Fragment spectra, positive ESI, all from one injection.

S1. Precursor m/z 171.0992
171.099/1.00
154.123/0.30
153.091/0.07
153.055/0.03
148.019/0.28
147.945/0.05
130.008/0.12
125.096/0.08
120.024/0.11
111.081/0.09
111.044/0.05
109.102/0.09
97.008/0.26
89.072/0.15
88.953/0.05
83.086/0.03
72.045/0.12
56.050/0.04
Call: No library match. No confident formula. Fragments with one fitting formula: 111.044 C6H7O2+. Retention 1.5 min.

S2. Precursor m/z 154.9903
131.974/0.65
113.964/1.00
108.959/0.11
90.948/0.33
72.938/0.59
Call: Likely inorganic or metal-containing ion. Retention 1.6 min.

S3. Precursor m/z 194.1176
194.118/1.00 (C11H16NO2+ precursor)
135.044/0.58 (C8H7O2+ (C3H9N lost))
107.050/0.04 (C7H7O+ (C4H9NO lost))
58.066/0.16 (C3H8N+)
Call: [M]+ of C11H16NO2; best candidate, uncertain: (4-carboxyphenyl)methyl-trimethylazanium, C[N+](C)(C)Cc1ccc(C(=O)O)cc1. Retention 1.6 min.
Candidates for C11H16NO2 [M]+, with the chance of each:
(4-carboxyphenyl)methyl-trimethylazanium, C[N+](C)(C)Cc1ccc(C(=O)O)cc1, p=0.58
(3-carboxyphenyl)methyl-trimethylazanium, C[N+](C)(C)Cc1cccc(C(=O)O)c1, p=0.06
not listed, p=0.36

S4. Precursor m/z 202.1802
202.180/0.34 (C11H24NO2+ precursor)
146.118/0.06 (C7H16NO2+ (C4H8 lost))
123.117/0.21
102.092/0.10 (C5H12NO+)
85.065/0.05 (C5H9O+)
81.071/0.09 (C6H9+)
62.061/1.00 (C2H8NO+)
57.071/0.14 (C4H9+)
Call: [M+H]+ of C11H23NO2, probably 4-Hydroxy-1-(2-hydroxyethyl)-2,2,6,6-tetramethylpiperidine, CC1(C)CC(O)CC(C)(C)N1CCO. Retention 1.7 min.
Candidates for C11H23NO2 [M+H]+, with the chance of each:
4-Hydroxy-1-(2-hydroxyethyl)-2,2,6,6-tetramethylpiperidine, CC1(C)CC(O)CC(C)(C)N1CCO, p=0.85
not listed, p=0.15

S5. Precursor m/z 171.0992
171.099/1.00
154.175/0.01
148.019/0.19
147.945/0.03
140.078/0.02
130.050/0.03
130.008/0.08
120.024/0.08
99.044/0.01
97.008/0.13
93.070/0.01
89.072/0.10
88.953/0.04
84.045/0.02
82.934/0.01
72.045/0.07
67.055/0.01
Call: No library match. No confident formula. Fragments with one fitting formula: 99.044 C5H7O2+. Retention 1.8 min.

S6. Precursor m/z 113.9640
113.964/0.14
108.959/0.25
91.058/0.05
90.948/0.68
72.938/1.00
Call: Probably not a sample metabolite as such: iron adduct ion, FeC2H4NO+. Retention 1.9 min.

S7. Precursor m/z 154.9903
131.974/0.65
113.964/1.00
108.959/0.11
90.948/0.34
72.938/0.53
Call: Likely inorganic or metal-containing ion. Retention 1.9 min.

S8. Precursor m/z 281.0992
281.100/0.26 (C10H13N6O4+ precursor)
162.041/0.61 (C6H4N5O+)
136.062/1.00
120.066/0.07 (C4H10NO3+)
Call: [M+H]+ of C10H12N6O4; best candidate, uncertain: 3-hydroxy-2-(7H-purin-6-ylcarbamoylamino)butanoic acid, CC(O)C(NC(=O)Nc1ncnc2nc[nH]c12)C(=O)O. Retention 2.0 min.
Candidates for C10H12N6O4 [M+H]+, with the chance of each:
3-hydroxy-2-(7H-purin-6-ylcarbamoylamino)butanoic acid, CC(O)C(NC(=O)Nc1ncnc2nc[nH]c12)C(=O)O, p=0.66
not listed, p=0.34

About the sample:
Organism or sample type: Homo sapiens
MS platform: Q Exactive
Sample: material: cerebrospinal fluid; clinical group: Alzheimer's disease or chronic illness; method: C18 reverse phase, positive mode, Q Exactive; extract: methanol-water (4:1)
Data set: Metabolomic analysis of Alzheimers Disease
